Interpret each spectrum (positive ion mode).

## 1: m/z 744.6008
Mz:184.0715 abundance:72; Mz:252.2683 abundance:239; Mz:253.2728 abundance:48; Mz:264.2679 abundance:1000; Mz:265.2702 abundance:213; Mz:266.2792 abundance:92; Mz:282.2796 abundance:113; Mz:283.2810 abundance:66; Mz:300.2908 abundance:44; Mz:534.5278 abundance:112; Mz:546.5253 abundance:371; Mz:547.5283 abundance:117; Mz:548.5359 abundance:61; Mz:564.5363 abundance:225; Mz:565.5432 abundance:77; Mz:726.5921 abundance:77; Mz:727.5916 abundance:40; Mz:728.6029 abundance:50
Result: Tentatively the lipid HexCer 36:1;O3 (C42H81NO9, [M+H]+). Retention 10.4 min.

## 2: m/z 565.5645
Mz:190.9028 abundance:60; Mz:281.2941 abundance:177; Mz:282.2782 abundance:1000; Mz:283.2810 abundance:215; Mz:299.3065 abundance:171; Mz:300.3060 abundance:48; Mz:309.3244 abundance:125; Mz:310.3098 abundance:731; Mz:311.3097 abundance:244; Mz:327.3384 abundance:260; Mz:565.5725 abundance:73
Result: Fragment formulas: 310.3098 C20H40NO+, 299.3065 C18H39N2O+, 282.2782 C18H36NO+, 281.2941 C18H37N2+. Likely N-[2-(hexadecanoylamino)ethyl]octadecanamide, CCCCCCCCCCCCCCCCCC(=O)NCCNC(=O)CCCCCCCCCCCCCCC or a close isomer (C36H72N2O2, [M+H]+). Retention 10.5 min.
Possible structures for C36H72N2O2 [M+H]+ (probability): N-[2-(hexadecanoylamino)ethyl]octadecanamide, CCCCCCCCCCCCCCCCCC(=O)NCCNC(=O)CCCCCCCCCCCCCCC: 73%; none of these: 27%

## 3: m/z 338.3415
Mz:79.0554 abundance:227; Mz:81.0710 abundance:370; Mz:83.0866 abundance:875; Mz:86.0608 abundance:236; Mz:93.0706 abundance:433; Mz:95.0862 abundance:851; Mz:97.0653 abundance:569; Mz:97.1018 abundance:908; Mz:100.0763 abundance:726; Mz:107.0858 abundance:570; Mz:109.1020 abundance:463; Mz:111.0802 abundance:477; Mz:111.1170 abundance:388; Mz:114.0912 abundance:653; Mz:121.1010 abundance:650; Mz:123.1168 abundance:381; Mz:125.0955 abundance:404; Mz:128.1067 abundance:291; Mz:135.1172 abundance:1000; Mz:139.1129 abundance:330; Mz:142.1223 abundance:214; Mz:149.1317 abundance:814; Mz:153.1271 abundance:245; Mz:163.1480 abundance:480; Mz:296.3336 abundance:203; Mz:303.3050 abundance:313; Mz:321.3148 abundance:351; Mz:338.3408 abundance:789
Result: Fragment formulas: 149.1317 C11H17+, 135.1172 C10H15+, 97.1018 C7H13+, 95.0862 C7H11+. Likely formula C22H43NO ([M+H]+, ion C22H44NO+). Retention 10.5 min.

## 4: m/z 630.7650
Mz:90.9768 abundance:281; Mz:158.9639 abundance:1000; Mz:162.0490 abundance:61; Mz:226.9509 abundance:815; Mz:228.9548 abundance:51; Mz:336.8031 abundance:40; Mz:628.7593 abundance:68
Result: Likely inorganic or metal-containing ion. Retention 11.1 min.

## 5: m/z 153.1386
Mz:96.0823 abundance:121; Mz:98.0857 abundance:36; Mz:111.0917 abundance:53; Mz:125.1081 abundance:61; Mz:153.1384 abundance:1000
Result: The ion is C9H17N2+. This scan alone may not settle the call. Retention 10.9 min.

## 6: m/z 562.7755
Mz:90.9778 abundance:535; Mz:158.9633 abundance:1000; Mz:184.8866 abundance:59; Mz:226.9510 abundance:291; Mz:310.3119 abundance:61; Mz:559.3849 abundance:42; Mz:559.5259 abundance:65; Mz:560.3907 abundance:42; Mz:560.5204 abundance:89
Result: Likely inorganic or metal-containing ion. This scan alone may not settle the call. Retention 11.1 min.

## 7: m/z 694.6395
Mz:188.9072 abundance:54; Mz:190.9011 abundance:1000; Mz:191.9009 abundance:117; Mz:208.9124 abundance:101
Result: Likely inorganic or metal-containing ion. Retention 10.6 min.

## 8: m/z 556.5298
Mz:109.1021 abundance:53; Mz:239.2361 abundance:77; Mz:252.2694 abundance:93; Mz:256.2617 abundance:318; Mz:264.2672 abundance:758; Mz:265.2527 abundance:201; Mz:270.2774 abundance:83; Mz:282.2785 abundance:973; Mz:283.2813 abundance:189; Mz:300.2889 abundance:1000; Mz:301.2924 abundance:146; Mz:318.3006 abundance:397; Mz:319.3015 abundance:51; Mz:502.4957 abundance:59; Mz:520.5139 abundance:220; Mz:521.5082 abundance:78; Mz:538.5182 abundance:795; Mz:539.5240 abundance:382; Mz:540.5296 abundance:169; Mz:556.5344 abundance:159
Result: Assigned ions: 538.5182 C34H68NO3+, 318.3006 C18H40NO3+, 300.2889 C18H38NO2+, 282.2785 C18H36NO+, 265.2527 C18H33O+, 252.2694 C17H34N+. Probably Cer 34:0;O3, C34H69NO4, as [M+H]+. Retention 10.5 min.

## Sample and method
Sample origin: Kyphosus sandwicensis
MS platform: maXis
Preparation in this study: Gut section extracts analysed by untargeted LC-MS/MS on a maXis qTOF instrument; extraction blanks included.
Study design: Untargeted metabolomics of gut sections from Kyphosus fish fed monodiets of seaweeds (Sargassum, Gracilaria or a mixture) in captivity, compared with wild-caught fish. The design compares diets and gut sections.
Sample metadata: material: gut (foregut or midgut); treatment: mixed Sargassum and Gracilaria diet; setting: farmed
Dataset: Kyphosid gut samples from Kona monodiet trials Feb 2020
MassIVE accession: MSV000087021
